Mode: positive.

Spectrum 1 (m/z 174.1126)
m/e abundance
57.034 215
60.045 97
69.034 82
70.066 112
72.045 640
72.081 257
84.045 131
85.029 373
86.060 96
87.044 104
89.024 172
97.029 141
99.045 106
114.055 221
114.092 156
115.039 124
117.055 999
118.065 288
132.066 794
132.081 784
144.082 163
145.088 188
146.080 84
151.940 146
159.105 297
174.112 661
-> Likely formula C8H15NO3 ([M+H]+, ion C8H16NO3+). Elutes at 42 s.
Peak assignments: 57.034 = C3H5O+ | 60.045 = C2H6NO+ | 69.034 = C4H5O+ | 70.066 = C4H8N+ | 72.045 = C3H6NO+ | 72.081 = C4H10N+ | 84.045 = C4H6NO+ (C4H10O2 lost) | 85.029 = C4H5O2+ (C4H11NO lost) | 86.060 = C4H8NO+ (C4H8O2 lost) | 87.044 = C4H7O2+ (C4H9NO lost) | 89.024 = C3H5O3+ (C5H11N lost) | 97.029 = C5H5O2+ (C3H11NO lost) | 99.045 = C5H7O2+ (C3H9NO lost) | 114.055 = C5H8NO2+ (C3H8O lost) | 114.092 = C6H12NO+ (C2H4O2 lost) | 115.039 = C5H7O3+ (C3H9N lost) | 117.055 = C5H9O3+ (C3H7N lost) | 132.066 = C5H10NO3+ (C3H6 lost) | 174.112 = C8H16NO3+ precursor

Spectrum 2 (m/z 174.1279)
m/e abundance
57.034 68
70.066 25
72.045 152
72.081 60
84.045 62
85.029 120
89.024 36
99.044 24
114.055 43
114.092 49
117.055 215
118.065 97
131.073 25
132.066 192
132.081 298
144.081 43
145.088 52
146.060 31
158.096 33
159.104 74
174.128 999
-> Ion formula C12H16N+; adduct and structure open. Elutes at 44 s.

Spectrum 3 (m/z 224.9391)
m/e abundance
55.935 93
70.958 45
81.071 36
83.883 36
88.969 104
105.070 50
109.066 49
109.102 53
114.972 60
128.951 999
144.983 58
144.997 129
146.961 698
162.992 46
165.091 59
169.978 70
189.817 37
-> Likely inorganic or metal-containing ion. Elutes at 45 s.

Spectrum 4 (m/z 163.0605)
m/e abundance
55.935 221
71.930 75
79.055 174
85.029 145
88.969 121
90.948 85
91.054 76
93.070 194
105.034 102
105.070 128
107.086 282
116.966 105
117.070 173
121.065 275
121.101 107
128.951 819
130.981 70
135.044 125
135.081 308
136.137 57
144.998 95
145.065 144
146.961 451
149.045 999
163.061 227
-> Best ion formula, uncertain: C6H11O5+. This scan alone may not settle the call. Some main peaks are unassigned, so the spectrum may be mixed. Elutes at 46 s.

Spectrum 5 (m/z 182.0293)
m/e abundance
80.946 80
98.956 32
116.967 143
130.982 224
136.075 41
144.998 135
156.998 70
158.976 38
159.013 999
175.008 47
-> Likely inorganic or metal-containing ion. This scan alone may not settle the call. Elutes at 50 s.

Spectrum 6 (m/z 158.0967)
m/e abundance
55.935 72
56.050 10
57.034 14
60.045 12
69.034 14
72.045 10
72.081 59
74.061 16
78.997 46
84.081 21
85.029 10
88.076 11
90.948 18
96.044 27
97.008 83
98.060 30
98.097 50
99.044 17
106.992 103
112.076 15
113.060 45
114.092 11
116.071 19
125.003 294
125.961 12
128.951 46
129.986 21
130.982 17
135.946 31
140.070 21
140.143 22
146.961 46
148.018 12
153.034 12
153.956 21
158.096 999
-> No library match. No formula scored well. Elutes at 50 s.

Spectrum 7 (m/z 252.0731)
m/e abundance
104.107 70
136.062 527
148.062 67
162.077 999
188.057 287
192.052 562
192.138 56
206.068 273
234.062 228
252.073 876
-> [M+H]+ of C9H9N5O4, probably 2-(9H-purin-6-ylamino)butanedioic acid, O=C(O)CC(Nc1ncnc2[nH]cnc12)C(=O)O. Class: Carboxylic acids and derivatives. Elutes at 51 s.
Peak assignments: 136.062 = C5H6N5+ protonated adenine | 148.062 = C6H6N5+ | 162.077 = C7H8N5+ (C2H2O4 lost) | 188.057 = C8H6N5O+ (CH2O2 + H2O lost) | 192.052 = C7H6N5O2+ (C2H4O2 lost) | 206.068 = C8H8N5O2+ (CH2O2 lost) | 252.073 = C9H10N5O4+ precursor
Ranked candidates for C9H9N5O4 [M+H]+: 2-(9H-purin-6-ylamino)butanedioic acid, O=C(O)CC(Nc1ncnc2[nH]cnc12)C(=O)O (71%) | other (29%)

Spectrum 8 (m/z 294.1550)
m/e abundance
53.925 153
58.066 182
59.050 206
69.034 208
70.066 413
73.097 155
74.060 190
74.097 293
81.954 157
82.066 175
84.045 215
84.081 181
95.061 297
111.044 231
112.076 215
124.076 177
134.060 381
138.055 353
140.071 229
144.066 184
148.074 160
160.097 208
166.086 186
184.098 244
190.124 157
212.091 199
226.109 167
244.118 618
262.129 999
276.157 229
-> Likely formula C12H23NO7 ([M+H]+, ion C12H24NO7+). Class: Organooxygen compounds. Elutes at 51 s.
Peak assignments: 58.066 = C3H8N+ | 59.050 = C3H7O+ | 69.034 = C4H5O+ | 70.066 = C4H8N+ | 74.060 = C3H8NO+ | 74.097 = C4H12N+ | 82.066 = C5H8N+ | 84.045 = C4H6NO+ | 84.081 = C5H10N+ | 111.044 = C6H7O2+ | 112.076 = C6H10NO+ | 124.076 = C7H10NO+ | 134.060 = C8H8NO+ | 138.055 = C7H8NO2+ | 140.071 = C7H10NO2+ | 144.066 = C6H10NO3+ | 160.097 = C7H14NO3+ | 166.086 = C9H12NO2+ | 184.098 = C9H14NO3+ | 244.118 = C11H18NO5+ (CH6O2 lost) | 262.129 = C11H20NO6+ (CH4O lost)
Ranked candidates for C12H23NO7 [M+H]+: COC1OC(C)C(NC(=O)C(O)CCO)C(O)C1OC (17%) | COC1OC(C)C(NC(=O)CC(O)CO)C(O)C1OC (6%) | other (77%)

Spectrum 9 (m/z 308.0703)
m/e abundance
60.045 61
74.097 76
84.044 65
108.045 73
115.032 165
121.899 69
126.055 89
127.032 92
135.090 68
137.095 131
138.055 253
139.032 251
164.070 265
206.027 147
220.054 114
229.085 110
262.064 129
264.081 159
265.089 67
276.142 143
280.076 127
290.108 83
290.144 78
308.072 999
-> Best ion formula, uncertain: C13H14N3O4S+. Elutes at 51 s.
Peak assignments: 60.045 = C2H6NO+ | 84.044 = C4H6NO+ | 108.045 = C6H6NO+ | 115.032 = C4H7N2S+ | 126.055 = C6H8NO2+ | 127.032 = C5H7N2S+ | 137.095 = C7H11N3+• | 138.055 = C7H8NO2+ | 139.032 = C6H7N2S+ | 164.070 = C9H10NO2+ | 206.027 = C10H8NO2S+ | 220.054 = C10H10N3OS+ (C3H4O3 lost) | 229.085 = C12H11N3O2+• | 264.081 = C12H14N3O2S+ (CO2 lost) | 280.076 = C12H14N3O3S+ (CO lost) | 308.072 = C13H14N3O4S+ precursor

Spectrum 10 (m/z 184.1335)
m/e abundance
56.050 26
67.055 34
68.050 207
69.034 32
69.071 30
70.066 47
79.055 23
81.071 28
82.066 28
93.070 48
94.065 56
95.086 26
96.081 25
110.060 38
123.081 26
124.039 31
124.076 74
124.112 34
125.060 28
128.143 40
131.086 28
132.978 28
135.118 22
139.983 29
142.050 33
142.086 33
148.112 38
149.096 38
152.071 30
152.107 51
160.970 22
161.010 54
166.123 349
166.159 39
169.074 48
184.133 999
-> Likely formula C10H17NO2 ([M+H]+, ion C10H18NO2+). Elutes at 52 s.
Peak assignments: 56.050 = C3H6N+ | 67.055 = C5H7+ | 68.050 = C4H6N+ | 69.034 = C4H5O+ | 69.071 = C5H9+ | 70.066 = C4H8N+ | 79.055 = C6H7+ | 81.071 = C6H9+ | 82.066 = C5H8N+ | 93.070 = C7H9+ (C3H9NO2 lost) | 94.065 = C6H8N+ (C4H10O2 lost) | 95.086 = C7H11+ (C3H7NO2 lost) | 96.081 = C6H10N+ (C4H8O2 lost) | 110.060 = C6H8NO+ (C4H10O lost) | 123.081 = C8H11O+ (C2H7NO lost) | 124.076 = C7H10NO+ (C3H8O lost) | 124.112 = C8H14N+ (C2H4O2 lost) | 125.060 = C7H9O2+ (C3H9N lost) | 128.143 = C8H18N+ (C2O2 lost) | 131.086 = C10H11+ (2 H2O + NH3 lost) | 142.086 = C7H12NO2+ (C3H6 lost) | 148.112 = C10H14N+ (2 H2O lost) | 149.096 = C10H13O+ (H2O + NH3 lost) | 152.107 = C9H14NO+ (CH4O lost) | 166.123 = C10H16NO+ (H2O lost) | 184.133 = C10H18NO2+ precursor

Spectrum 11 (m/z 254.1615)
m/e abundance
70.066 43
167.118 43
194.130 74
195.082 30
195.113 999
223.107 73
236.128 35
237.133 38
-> Tentatively Verpacamide A, NC(N)=NCCCC1NC(=O)C2CCCN2C1=O or a related isomer (C11H19N5O2, [M+H]+). Class: Carboxylic acids and derivatives. Elutes at 52 s.
Peak assignments: 70.066 = C4H8N+ | 167.118 = C9H15N2O+ (C2H5N3O lost) | 194.130 = C10H16N3O+ (CH4N2O lost) | 195.113 = C10H15N2O2+ (CH5N3 lost)
Ranked candidates for C11H19N5O2 [M+H]+: Verpacamide A, NC(N)=NCCCC1NC(=O)C2CCCN2C1=O (58%) | other (42%)

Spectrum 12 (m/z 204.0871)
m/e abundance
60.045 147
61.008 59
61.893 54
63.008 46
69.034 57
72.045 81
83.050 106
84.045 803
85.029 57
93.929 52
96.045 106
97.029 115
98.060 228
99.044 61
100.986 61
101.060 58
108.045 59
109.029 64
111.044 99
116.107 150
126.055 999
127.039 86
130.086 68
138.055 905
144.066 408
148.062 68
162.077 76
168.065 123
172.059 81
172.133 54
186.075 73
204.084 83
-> Likely N-acetylglucosamine, CC(=O)NC1C(O)OC(CO)C(O)C1O or a close isomer (C8H15NO6, [M+H-H2O]+). Class: Organooxygen compounds. Elutes at 52 s.
Peak assignments: 60.045 = C2H6NO+ | 63.008 = CH3O3+ | 69.034 = C4H5O+ | 72.045 = C3H6NO+ | 83.050 = C5H7O+ | 84.045 = C4H6NO+ | 85.029 = C4H5O2+ | 96.045 = C5H6NO+ | 97.029 = C5H5O2+ | 98.060 = C5H8NO+ | 99.044 = C5H7O2+ | 101.060 = C5H9O2+ | 108.045 = C6H6NO+ (C2H8O4 lost) | 109.029 = C6H5O2+ (C2H9NO3 lost) | 111.044 = C6H7O2+ (C2H7NO3 lost) | 116.107 = C6H14NO+ (C2O4 lost) | 126.055 = C6H8NO2+ (C2H6O3 lost) | 127.039 = C6H7O3+ (C2H7NO2 lost) | 130.086 = C6H12NO2+ (C2H2O3 lost) | 138.055 = C7H8NO2+ (CH6O3 lost) | 144.066 = C6H10NO3+ (C2H4O2 lost) | 148.062 = C5H10NO4+ (C3H4O lost) | 162.077 = C6H12NO4+ (C2H2O lost) | 168.065 = C8H10NO3+ (2 H2O lost)
Ranked candidates for C8H15NO6 [M+H-H2O]+: N-acetylglucosamine, CC(=O)NC1C(O)OC(CO)C(O)C1O (44%) | N-Acetyl-D-Mannosamine, CC(=O)NC(C=O)C(O)C(O)C(O)CO (5%) | other (51%)

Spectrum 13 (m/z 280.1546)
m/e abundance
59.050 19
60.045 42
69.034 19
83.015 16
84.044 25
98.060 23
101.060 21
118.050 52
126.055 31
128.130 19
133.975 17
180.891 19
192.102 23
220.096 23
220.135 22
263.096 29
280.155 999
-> Best ion formula, uncertain: C15H22NO4+. Elutes at 53 s.
Peak assignments: 59.050 = C3H7O+ | 60.045 = C2H6NO+ | 69.034 = C4H5O+ | 84.044 = C4H6NO+ | 98.060 = C5H8NO+ | 101.060 = C5H9O2+ | 118.050 = C4H8NO3+ | 126.055 = C6H8NO2+ | 192.102 = C11H14NO2+ (C4H8O2 lost) | 280.155 = C15H22NO4+ precursor

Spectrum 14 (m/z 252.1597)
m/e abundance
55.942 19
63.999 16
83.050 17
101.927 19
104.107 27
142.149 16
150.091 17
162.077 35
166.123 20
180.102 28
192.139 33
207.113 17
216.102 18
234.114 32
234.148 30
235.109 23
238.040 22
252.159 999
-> Best ion formula, uncertain: C14H22NO3+. This ion alone may not settle the call. Elutes at 53 s.

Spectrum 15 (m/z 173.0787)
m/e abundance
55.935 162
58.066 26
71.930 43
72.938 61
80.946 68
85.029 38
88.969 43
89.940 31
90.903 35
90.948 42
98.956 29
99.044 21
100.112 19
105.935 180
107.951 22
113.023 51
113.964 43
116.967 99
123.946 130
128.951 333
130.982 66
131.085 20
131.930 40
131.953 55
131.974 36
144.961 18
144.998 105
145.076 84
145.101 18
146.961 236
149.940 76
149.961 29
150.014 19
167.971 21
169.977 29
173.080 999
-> Best ion formula, uncertain: C6H14NaO4+. This ion alone may not settle the call. Some main peaks are unassigned, so the spectrum may be mixed. Elutes at 54 s.

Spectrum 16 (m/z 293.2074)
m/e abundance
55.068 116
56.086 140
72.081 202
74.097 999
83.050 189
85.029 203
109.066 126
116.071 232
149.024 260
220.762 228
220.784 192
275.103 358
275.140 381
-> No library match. No formula scored well. Small ions: 116.071 C5H10NO2+, 85.029 C4H5O2+, 72.081 C4H10N+. Elutes at 54 s.

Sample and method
Source given for the study: environmental samples
MS platform: Q Exactive HF
Preparation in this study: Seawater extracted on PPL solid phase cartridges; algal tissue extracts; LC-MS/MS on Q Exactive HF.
Water position: Benthos
Material: seawater dissolved organic matter
Extract: PPL solid phase extraction
Setting: kelp forest site 2
Project: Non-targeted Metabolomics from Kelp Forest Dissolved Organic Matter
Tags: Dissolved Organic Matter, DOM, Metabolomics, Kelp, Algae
